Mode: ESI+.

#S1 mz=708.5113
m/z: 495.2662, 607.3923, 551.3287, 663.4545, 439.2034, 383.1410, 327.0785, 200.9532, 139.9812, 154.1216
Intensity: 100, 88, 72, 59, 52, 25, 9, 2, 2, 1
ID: No confident match or formula. RT = 7.6 min

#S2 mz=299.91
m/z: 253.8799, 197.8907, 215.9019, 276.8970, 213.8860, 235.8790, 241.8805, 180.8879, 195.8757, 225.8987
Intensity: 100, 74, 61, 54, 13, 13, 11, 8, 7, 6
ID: Likely inorganic or metal-containing ion. RT = 7.8 min

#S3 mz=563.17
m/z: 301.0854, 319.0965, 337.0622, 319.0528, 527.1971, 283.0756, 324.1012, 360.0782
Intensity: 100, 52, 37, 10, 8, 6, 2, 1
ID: No confident match or formula. RT = 2.4 min

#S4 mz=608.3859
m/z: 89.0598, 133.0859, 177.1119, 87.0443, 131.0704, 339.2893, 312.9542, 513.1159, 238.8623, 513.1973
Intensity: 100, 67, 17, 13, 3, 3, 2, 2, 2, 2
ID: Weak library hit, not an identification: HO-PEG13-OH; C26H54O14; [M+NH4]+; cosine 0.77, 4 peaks. RT = 2.4 min

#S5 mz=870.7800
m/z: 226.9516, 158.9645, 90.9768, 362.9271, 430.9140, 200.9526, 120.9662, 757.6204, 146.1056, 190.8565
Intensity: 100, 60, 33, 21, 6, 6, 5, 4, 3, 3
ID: Reads as salt cluster ion (C9H8O17F12P2Na5K2+). RT = 7.7 min

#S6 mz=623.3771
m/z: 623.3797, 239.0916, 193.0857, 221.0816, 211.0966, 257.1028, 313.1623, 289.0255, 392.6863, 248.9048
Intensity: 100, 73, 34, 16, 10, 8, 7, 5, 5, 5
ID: Unassigned. RT = 5.7 min

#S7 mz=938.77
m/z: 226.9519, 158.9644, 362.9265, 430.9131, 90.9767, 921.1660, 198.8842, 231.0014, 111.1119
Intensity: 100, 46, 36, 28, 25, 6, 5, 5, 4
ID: Reads as salt cluster ion (C11H15O24Cl2Na13K+). RT = 7.4 min

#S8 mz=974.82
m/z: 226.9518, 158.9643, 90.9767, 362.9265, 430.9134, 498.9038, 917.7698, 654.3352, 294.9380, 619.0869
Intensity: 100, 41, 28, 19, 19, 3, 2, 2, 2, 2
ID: Reads as salt cluster ion (C14H10O24F6Na13+). RT = 7.7 min

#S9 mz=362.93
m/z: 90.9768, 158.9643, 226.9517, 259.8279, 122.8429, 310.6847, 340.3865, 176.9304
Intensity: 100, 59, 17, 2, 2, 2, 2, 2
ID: Reads as salt cluster ion (C2H9O10SNa6+). RT = 7.6 min

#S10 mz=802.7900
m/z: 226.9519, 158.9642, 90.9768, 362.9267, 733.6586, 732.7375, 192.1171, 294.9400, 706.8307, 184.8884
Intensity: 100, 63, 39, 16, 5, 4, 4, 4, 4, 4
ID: Reads as salt cluster ion (C9H13O20Cl2Na11K+). RT = 7.7 min

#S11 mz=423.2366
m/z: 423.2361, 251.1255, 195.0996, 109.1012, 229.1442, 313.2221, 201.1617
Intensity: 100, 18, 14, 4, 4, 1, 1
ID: No confident match or formula. RT = 4.6 min

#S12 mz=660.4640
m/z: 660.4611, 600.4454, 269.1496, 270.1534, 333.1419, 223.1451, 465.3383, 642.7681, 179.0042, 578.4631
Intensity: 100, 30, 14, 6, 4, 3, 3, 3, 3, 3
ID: Ion C36H64N2NaO7+, likely [M+Na]+ of C36H64N2O7; structure open. What was isolated is the M+1 isotope of that ion. RT = 5.9 min

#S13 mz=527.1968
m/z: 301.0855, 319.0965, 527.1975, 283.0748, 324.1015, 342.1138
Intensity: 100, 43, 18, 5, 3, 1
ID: Unknown. RT = 2.4 min

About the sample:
Source: Bacillus subtilis
MS platform: Q Exactive
Material: cell-free supernatant
Medium: LB
Title: Bacilus subtilis fungus interaction II
Repository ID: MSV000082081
